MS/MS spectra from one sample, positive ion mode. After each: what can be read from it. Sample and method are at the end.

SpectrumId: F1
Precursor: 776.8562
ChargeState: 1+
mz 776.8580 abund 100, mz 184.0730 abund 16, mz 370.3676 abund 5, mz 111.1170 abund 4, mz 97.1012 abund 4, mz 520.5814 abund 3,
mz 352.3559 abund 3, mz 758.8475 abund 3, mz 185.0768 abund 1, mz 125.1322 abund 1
Neutral losses: H2O to 758.8475. Fragments with one fitting formula: 125.1322 C9H17+, 111.1170 C8H15+, 97.1012 C7H13+. RT = 72.6 min

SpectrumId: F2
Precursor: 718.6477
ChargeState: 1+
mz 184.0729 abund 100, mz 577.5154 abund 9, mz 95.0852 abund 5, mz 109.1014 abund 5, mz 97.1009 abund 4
Tentative formulas, best first: C42H89NO5P+ 0.12. Fragments with one fitting formula: 95.0852 C7H11+. RT = 72.6 min

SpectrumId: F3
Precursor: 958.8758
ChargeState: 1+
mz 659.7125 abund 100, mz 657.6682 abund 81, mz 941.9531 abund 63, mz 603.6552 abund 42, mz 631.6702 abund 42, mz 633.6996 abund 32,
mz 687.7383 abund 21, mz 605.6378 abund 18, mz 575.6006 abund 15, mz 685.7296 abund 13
Best ion formula, uncertain: C61H116NO6+. RT = 72.6 min

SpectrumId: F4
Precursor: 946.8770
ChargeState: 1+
mz 647.6971 abund 100, mz 577.6131 abund 60, mz 673.7137 abund 52, mz 929.9689 abund 27, mz 645.6977 abund 26, mz 603.6381 abund 19,
mz 619.6617 abund 15, mz 605.6620 abund 13 C42H85O+, mz 591.6254 abund 10, mz 633.6786 abund 9
Best ion formula, uncertain: C60H116NO6+. Confidence 0.83. RT = 72.7 min

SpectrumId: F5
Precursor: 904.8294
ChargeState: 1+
mz 606.6219 abund 100, mz 604.6492 abund 56, mz 605.6488 abund 52, mz 603.6641 abund 27, mz 888.8574 abund 20, mz 632.6323 abund 12 C42H82NO2+,
mz 578.6111 abund 12, mz 577.6641 abund 6 C41H85+, mz 631.5984 abund 5 C42H79O3+, mz 580.6382 abund 4 C39H82NO+
Ion formula C57H110NO6+; adduct and structure open. Class: Glycerolipids. A better scan would help confirm this. Confidence 0.98. RT = 72.7 min

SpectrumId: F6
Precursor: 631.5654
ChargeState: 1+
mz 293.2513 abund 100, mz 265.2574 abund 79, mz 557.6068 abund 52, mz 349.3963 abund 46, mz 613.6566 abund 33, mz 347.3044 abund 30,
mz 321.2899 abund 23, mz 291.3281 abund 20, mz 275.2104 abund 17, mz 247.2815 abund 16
Best ion formula, uncertain: C41H75O4+. Much of the strong signal is not assigned to this ion. RT = 72.7 min

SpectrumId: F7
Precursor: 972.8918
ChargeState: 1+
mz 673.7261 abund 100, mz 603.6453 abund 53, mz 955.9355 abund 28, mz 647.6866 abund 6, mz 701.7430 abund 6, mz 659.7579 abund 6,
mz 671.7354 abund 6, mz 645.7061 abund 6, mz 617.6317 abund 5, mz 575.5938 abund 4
Best ion formula, uncertain: C62H118NO6+. RT = 72.8 min

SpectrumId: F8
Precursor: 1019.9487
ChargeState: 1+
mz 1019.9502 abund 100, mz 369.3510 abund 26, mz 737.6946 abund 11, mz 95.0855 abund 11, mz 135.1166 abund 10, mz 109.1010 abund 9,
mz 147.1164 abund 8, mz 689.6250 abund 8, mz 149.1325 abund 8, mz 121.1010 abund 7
Fragments with one fitting formula: 149.1325 C11H17+, 147.1164 C11H15+, 135.1166 C10H15+, 121.1010 C9H13+, 109.1010 C8H13+, 95.0855 C7H11+. RT = 72.8 min

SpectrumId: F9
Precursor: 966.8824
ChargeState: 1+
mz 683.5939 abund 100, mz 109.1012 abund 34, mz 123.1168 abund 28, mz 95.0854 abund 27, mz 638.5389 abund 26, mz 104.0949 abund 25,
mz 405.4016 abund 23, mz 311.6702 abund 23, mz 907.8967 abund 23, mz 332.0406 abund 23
Ion C63H116NO5+, likely [M+NH4]+ of C63H112O5; structure open. RT = 72.8 min

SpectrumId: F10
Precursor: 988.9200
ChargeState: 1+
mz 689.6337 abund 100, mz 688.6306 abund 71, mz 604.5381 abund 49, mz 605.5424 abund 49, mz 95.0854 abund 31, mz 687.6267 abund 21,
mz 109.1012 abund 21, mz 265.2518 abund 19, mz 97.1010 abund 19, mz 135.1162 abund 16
Best ion formula, uncertain: C63H120NO6+. What was isolated is the M+2 isotope of that ion. Confidence 0.76. RT = 72.9 min

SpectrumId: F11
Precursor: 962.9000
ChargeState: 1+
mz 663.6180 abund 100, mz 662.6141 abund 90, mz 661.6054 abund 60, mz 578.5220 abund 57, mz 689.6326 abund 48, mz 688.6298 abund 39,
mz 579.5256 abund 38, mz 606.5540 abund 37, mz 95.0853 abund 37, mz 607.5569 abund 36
Fragments with one fitting formula: 95.0853 C7H11+. RT = 72.9 min

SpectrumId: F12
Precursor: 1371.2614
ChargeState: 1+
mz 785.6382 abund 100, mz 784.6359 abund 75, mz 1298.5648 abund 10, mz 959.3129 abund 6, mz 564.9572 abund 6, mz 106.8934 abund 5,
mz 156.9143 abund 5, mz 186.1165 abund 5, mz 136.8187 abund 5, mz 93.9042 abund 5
Best ion formula, uncertain: C94H164NO4+. This ion alone may not settle the call. Much of the strong signal is not assigned to this ion. RT = 73.0 min

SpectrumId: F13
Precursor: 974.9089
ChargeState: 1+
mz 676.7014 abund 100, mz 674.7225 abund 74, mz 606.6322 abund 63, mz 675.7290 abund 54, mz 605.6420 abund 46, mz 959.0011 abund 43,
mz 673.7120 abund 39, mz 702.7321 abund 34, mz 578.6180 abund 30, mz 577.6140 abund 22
Ion formula C62H120NO6+; adduct and structure open. A better scan would help confirm this. RT = 73.2 min

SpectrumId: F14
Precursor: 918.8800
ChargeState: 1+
mz 619.5657 abund 100 C40H75O4+, mz 617.5500 abund 50, mz 95.0855 abund 49 C7H11+, mz 605.5466 abund 38 C39H73O4+, mz 594.6501 abund 34 C40H84NO+, mz 109.1009 abund 33 C8H13+,
mz 97.1012 abund 22 C7H13+, mz 603.5372 abund 21, mz 645.5806 abund 16, mz 121.1012 abund 16 C9H13+
Best ion formula, uncertain: C59H116NO5+. Confidence 0.66. RT = 73.2 min

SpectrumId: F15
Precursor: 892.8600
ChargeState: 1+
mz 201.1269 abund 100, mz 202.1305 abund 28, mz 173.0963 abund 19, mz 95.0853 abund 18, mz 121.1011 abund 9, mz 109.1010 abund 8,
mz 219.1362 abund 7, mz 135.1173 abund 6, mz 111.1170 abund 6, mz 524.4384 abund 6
Fragments with one fitting formula: 135.1173 C10H15+, 121.1011 C9H13+, 111.1170 C8H15+, 109.1010 C8H13+, 95.0853 C7H11+. RT = 73.3 min

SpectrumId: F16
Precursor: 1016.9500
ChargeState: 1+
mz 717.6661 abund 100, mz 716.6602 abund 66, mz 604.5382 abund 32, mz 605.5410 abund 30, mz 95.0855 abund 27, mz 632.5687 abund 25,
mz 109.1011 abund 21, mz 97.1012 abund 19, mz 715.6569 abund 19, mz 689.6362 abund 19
Fragments with one fitting formula: 109.1011 C8H13+, 97.1012 C7H13+, 95.0855 C7H11+. RT = 73.4 min

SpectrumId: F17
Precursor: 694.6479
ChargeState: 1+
mz 400.4139 abund 100 C25H54NO2+, mz 357.3910 abund 74, mz 356.3873 abund 68 C23H50NO+, mz 382.4030 abund 31 C25H52NO+, mz 352.3949 abund 26 C24H50N+, mz 358.3989 abund 22,
mz 670.4946 abund 20, mz 268.9315 abund 19, mz 637.6115 abund 19 C44H79NO+•, mz 668.5402 abund 19
Best ion formula, uncertain: C47H84NO2+. Confidence 0.51. RT = 73.5 min

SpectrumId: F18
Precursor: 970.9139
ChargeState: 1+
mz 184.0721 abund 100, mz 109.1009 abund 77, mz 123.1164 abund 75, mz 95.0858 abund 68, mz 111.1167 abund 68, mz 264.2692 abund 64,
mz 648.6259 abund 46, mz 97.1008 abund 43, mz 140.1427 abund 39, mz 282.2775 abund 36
Fragments with one fitting formula: 140.1427 C9H18N+, 123.1164 C9H15+, 111.1167 C8H15+, 109.1009 C8H13+, 97.1008 C7H13+, 95.0858 C7H11+. RT = 73.5 min

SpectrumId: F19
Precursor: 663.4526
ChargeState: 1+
mz 495.2651 abund 100 C30H40O4P+, mz 551.3277 abund 63 C34H48O4P+, mz 352.3930 abund 37, mz 644.7061 abund 26, mz 350.3775 abund 24, mz 338.3779 abund 23,
mz 439.2033 abund 16 C26H32O4P+, mz 607.3908 abund 16 C38H56O4P+ loss of C4H8, mz 95.0854 abund 14 C7H11+, mz 645.7117 abund 12
Tentatively Tris(2,4-di-tert-butylphenyl)phosphate, CC(C)(C)c1ccc(OP(=O)(Oc2ccc(C(C)(C)C)cc2C(C)(C)C)Oc2ccc(C(C)(C)C)cc2C(C)(C)C)c(C(C)(C)C)c1 (C42H63O4P, [M+H]+). Confidence 0.60. RT = 73.6 min.
Chance of each structure for C42H63O4P [M+H]+: Tris(2,4-di-tert-butylphenyl)phosphate, CC(C)(C)c1ccc(OP(=O)(Oc2ccc(C(C)(C)C)cc2C(C)(C)C)Oc2ccc(C(C)(C)C)cc2C(C)(C)C)c(C(C)(C)C)c1 0.60; not listed 0.40

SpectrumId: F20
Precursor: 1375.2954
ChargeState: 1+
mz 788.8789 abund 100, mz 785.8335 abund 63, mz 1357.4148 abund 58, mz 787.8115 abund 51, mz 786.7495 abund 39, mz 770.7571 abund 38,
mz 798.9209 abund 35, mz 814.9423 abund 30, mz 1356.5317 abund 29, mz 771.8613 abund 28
Best ion formula, uncertain: C94H168NO4+. This ion alone may not settle the call. Much of the strong signal is not assigned to this ion. RT = 73.6 min

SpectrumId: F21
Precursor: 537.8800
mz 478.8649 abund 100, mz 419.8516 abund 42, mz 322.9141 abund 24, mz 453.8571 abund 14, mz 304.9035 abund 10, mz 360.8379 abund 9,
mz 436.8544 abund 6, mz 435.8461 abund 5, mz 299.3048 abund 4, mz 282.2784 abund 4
Reads as inorganic or metal-containing ion. Confidence 0.80. RT = 73.9 min

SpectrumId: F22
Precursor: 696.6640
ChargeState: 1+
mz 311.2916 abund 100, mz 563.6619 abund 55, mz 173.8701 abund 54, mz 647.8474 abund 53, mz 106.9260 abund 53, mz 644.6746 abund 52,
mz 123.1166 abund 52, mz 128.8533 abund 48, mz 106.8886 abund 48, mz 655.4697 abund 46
Best ion formula, uncertain: C47H86NO2+. RT = 73.9 min

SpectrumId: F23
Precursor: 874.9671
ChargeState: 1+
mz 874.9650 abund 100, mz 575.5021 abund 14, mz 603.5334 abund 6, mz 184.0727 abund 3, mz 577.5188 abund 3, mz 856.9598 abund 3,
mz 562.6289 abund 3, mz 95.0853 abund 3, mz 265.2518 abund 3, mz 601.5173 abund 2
Neutral losses: H2O to 856.9598. Fragments with one fitting formula: 95.0853 C7H11+. RT = 74.0 min

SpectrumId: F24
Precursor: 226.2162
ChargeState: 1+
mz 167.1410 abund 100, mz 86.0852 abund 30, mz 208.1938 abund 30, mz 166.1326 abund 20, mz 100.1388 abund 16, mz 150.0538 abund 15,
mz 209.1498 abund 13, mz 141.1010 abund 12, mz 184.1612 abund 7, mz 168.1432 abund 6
Best ion formula, uncertain: C14H28NO+. Much of the strong signal is not assigned to this ion. RT = 74.1 min

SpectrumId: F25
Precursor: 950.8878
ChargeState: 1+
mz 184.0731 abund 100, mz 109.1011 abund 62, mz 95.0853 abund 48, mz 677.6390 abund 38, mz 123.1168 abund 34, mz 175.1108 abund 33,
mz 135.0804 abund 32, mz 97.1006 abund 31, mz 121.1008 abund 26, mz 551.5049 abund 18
Fragments with one fitting formula: 123.1168 C9H15+, 121.1008 C9H13+, 109.1011 C8H13+, 97.1006 C7H13+, 95.0853 C7H11+. RT = 74.1 min

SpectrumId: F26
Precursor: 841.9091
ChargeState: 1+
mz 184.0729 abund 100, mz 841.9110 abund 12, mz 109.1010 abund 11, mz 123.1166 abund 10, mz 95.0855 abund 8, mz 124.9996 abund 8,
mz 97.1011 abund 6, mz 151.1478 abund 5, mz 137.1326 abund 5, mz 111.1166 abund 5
Fragments with one fitting formula: 151.1478 C11H19+, 137.1326 C10H17+, 123.1166 C9H15+, 109.1010 C8H13+, 97.1011 C7H13+, 95.0855 C7H11+. RT = 74.1 min

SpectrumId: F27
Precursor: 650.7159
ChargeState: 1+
mz 650.7169 abund 100 C44H92NO+ precursor, mz 328.3568 abund 48 C21H46NO+, mz 282.3149 abund 31 C19H40N+, mz 338.3773 abund 12 C23H48N+, mz 412.4499 abund 10 C27H58NO+, mz 356.3878 abund 6 C23H50NO+,
mz 496.5444 abund 6 C33H70NO+, mz 300.3255 abund 5 C19H42NO+, mz 370.4039 abund 5 C24H52NO+, mz 454.4970 abund 5 C30H64NO+
Best ion formula, uncertain: C44H92NO+. Confidence 0.68. RT = 74.1 min

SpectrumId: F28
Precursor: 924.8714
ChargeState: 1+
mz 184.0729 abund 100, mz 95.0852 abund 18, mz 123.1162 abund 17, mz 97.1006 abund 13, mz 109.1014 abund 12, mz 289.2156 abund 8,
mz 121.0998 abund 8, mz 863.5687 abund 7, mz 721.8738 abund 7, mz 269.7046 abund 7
Fragments with one fitting formula: 123.1162 C9H15+, 109.1014 C8H13+, 97.1006 C7H13+, 95.0852 C7H11+. RT = 74.2 min

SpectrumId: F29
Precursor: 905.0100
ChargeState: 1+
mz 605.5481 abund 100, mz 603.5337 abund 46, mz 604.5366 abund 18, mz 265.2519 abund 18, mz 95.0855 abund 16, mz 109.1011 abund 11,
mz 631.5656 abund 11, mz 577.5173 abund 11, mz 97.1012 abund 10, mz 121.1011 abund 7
Fragments with one fitting formula: 121.1011 C9H13+, 109.1011 C8H13+, 97.1012 C7H13+, 95.0855 C7H11+. RT = 74.4 min

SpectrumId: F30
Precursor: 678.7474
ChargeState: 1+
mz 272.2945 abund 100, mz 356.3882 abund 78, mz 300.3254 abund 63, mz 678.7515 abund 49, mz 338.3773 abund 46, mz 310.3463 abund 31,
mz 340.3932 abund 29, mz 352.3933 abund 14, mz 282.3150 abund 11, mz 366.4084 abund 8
Tentative formulas, best first: C46H96NO+ 0.46. RT = 74.4 min

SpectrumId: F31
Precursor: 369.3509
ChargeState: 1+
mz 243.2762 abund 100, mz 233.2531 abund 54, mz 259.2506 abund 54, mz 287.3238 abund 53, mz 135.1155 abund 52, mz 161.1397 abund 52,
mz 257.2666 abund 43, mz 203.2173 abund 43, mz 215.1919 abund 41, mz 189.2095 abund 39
Ion formula C27H45+; adduct and structure open. A better scan would help confirm this. Much of the strong signal is not assigned to this ion. RT = 74.5 min

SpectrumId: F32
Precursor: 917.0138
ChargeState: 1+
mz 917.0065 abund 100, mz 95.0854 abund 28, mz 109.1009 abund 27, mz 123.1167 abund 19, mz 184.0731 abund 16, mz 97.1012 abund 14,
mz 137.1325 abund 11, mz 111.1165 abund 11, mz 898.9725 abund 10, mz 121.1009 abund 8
Fragments with one fitting formula: 137.1325 C10H17+, 123.1167 C9H15+, 121.1009 C9H13+, 111.1165 C8H15+, 109.1009 C8H13+, 97.1012 C7H13+, 95.0854 C7H11+. RT = 74.5 min

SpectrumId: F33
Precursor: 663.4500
mz 551.3282 abund 100 C34H48O4P+, mz 495.2648 abund 72 C30H40O4P+, mz 607.3904 abund 44 C38H56O4P+ loss of C4H8, mz 356.3885 abund 21, mz 663.4543 abund 11 C42H64O4P+ precursor, mz 338.3772 abund 10,
mz 357.3904 abund 5, mz 644.7043 abund 4
Tentatively Tris(2,4-di-tert-butylphenyl)phosphate, CC(C)(C)c1ccc(OP(=O)(Oc2ccc(C(C)(C)C)cc2C(C)(C)C)Oc2ccc(C(C)(C)C)cc2C(C)(C)C)c(C(C)(C)C)c1 (C42H63O4P, [M+H]+). Confidence 0.65. RT = 74.6 min.
Chance of each structure for C42H63O4P [M+H]+: Tris(2,4-di-tert-butylphenyl)phosphate, CC(C)(C)c1ccc(OP(=O)(Oc2ccc(C(C)(C)C)cc2C(C)(C)C)Oc2ccc(C(C)(C)C)cc2C(C)(C)C)c(C(C)(C)C)c1 0.65; not listed 0.35

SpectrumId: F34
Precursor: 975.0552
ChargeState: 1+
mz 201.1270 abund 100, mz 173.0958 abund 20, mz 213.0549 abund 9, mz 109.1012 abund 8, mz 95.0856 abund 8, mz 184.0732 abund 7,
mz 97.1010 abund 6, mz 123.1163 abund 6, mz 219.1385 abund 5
Fragments with one fitting formula: 123.1163 C9H15+, 109.1012 C8H13+, 97.1010 C7H13+, 95.0856 C7H11+. RT = 74.6 min

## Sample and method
Source: Homo sapiens
Acquired on: LTQ Orbitrap Velos
Sample: time: 0 h; material: primary human airway epithelial cells; treatment: icMERS-CoV infection; extract: MPLEx chloroform/methanol, lipid phase; method: lipidomics, positive mode, LC-MS/MS, LTQ Orbitrap Velos
Project: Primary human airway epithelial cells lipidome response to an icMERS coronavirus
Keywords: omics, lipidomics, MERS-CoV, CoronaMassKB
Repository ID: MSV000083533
